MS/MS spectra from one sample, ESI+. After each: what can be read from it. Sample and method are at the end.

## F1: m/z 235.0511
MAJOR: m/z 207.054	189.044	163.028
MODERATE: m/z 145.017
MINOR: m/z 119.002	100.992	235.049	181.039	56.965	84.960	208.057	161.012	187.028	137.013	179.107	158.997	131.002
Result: Likely metal adduct ion. Confidence 0.90. Observed at 71 s.

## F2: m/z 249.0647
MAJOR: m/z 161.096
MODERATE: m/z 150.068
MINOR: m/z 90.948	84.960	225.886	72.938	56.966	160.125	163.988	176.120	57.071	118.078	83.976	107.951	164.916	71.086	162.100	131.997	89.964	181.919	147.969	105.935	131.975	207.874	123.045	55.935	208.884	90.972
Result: Likely iron adduct ion: FeC6H17N4O3+. Confidence 0.85. Observed at 70 s.

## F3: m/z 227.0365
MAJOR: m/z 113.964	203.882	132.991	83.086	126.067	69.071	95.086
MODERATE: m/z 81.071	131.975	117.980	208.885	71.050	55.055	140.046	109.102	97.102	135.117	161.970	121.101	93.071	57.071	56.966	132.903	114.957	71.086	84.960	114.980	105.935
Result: By mass alone: 140.046 C5H6N3O2+, 93.071 C7H9+, 81.071 C6H9+, 71.050 C4H7O+, 69.071 C5H9+, 57.071 C4H9+, 55.055 C4H7+. Formula: undetermined. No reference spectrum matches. Observed at 74 s.

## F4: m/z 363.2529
MAJOR: m/z 149.024 [C8H5O3+]	57.071 [C4H9+]
MODERATE: m/z 232.928	71.050 [C4H7O+]
MINOR: m/z 84.960	250.938	204.934	214.918	186.923	150.027	56.966	165.024	220.906	173.012	207.054	225.886	145.017	251.046	161.012	209.051	189.044	170.997	279.054	147.013	197.892	143.002
Result: Ion formula probably C22H35O4+. This spectrum alone may not be enough to confirm it. Confidence 0.54. Observed at 75 s.
Chance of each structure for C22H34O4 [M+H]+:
- Diisoheptyl phthalate, CC(C)CCCCOC(=O)c1ccccc1C(=O)OCCCCC(C)C (0.13)
- Diheptyl phthalate, CCCCCCCOC(=O)c1ccccc1C(=O)OCCCCCCC (0.07)
- none of these (0.80)

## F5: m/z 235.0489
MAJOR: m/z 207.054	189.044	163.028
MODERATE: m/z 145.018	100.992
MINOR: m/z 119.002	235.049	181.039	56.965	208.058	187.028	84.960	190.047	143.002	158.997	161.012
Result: Likely metal adduct ion. Confidence 0.90. Observed at 69 s.

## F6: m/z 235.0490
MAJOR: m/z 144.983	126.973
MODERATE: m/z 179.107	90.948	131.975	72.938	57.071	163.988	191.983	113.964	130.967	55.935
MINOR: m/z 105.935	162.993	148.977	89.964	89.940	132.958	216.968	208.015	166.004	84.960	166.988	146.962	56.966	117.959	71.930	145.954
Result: Likely inorganic or metal-containing ion. Confidence 0.80. Observed at 70 s.

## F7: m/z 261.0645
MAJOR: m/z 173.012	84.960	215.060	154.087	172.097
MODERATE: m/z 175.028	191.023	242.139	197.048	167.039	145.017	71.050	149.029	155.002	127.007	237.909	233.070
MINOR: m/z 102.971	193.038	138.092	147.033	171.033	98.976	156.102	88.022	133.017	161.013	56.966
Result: Likely calcium adduct ion: CaC9H17O6+. Confidence 0.60. Observed at 69 s.

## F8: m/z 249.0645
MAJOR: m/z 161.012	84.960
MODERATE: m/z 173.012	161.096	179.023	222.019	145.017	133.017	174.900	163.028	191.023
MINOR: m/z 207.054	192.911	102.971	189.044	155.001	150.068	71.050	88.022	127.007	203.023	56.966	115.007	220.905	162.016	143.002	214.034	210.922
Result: Likely calcium adduct ion: CaC9H16NO3Na+. Confidence 0.63. Observed at 69 s.

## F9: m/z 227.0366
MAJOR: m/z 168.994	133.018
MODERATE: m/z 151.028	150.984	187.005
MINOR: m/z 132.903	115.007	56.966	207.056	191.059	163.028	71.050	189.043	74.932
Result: Likely calcium adduct ion: CaC6H16O4Cl+. Confidence 0.58. Observed at 73 s.

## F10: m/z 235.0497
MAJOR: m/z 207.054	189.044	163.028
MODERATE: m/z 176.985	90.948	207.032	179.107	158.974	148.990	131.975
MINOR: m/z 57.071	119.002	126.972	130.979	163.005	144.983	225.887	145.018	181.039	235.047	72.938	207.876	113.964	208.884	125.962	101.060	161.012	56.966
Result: Likely iron adduct ion: FeC5H15N4O3+. Confidence 0.83. Observed at 74 s.

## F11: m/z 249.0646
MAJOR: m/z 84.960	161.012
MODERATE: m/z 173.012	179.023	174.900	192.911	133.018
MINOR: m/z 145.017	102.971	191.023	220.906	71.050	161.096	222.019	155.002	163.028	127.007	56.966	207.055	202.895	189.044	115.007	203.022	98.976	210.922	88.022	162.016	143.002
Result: Likely calcium adduct ion: CaC9H16NO3Na+. Confidence 0.63. Observed at 68 s.

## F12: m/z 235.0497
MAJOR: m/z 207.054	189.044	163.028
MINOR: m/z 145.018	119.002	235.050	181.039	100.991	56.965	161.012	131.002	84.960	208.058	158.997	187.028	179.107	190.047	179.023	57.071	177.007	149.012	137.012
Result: Likely metal adduct ion. Confidence 0.90. Observed at 72 s.

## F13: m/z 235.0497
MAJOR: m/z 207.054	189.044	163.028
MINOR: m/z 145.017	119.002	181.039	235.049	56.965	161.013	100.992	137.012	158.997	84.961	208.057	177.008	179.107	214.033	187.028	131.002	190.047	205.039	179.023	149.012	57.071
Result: Likely metal adduct ion. Confidence 0.90. Observed at 73 s.

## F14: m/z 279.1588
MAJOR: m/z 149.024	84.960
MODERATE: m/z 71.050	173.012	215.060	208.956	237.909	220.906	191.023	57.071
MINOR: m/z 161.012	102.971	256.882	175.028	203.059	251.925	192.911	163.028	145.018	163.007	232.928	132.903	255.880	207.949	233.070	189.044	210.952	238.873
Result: Ion C16H23O4+, likely [M+H]+ of C16H22O4; structure open. Some main peaks are unassigned, so the spectrum may be mixed. Observed at 75 s.

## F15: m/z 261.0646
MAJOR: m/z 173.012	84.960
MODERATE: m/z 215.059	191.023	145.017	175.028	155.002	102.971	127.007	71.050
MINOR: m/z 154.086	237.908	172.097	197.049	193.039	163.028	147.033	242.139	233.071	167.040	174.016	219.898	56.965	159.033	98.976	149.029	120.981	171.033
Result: Likely calcium adduct ion: CaC9H17O6+. Confidence 0.60. Observed at 68 s.

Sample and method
Source given for the study: environmental samples
Method: hydroxyl derivatization
Dataset: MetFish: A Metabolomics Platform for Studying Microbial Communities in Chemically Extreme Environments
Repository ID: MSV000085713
